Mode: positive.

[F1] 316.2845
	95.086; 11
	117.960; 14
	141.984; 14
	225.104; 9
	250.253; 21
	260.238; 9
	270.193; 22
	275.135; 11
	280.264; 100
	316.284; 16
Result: C18H38NO3+; most likely C18H37NO3 as [M+H]+. No structure assigned. Eluted at 295 s.
Annotated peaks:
95.086 = C7H11+
250.253 = C17H32N+ loss of CH6O3
280.264 = C18H34NO+ loss of 2 H2O
316.284 = C18H38NO3+ precursor

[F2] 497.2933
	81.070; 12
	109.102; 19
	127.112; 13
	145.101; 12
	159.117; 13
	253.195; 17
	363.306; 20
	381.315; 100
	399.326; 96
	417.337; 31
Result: The ion is C27H45O6S+. Class: Steroids and steroid derivatives. Eluted at 339 s.
Annotated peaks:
81.070 = C6H9+
109.102 = C8H13+
127.112 = C8H15O+
145.101 = C11H13+
159.117 = C12H15+
253.195 = C19H25+
399.326 = C27H43O2+ loss of H2O4S
417.337 = C27H45O3+ loss of SO3

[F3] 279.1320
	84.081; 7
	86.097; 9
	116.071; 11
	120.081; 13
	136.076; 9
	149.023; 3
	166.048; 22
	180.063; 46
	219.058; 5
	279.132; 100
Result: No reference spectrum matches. No confident formula. Low-mass fragments fit 136.076 C8H10NO+, 120.081 C8H10N+, 116.071 C5H10NO2+, 84.081 C5H10N+. Eluted at 26 s.

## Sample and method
Sample origin: Mus musculus
Mass spectrometer: Q Exactive
Run details: method: C18 reverse phase, ESI positive, Q Exactive, microflow; material: feces; time: day 4; extract: methanol-water (4:1); health: healthy; treatment: normal diet (control)
Dataset: 09182020 Mouse diet study microflow
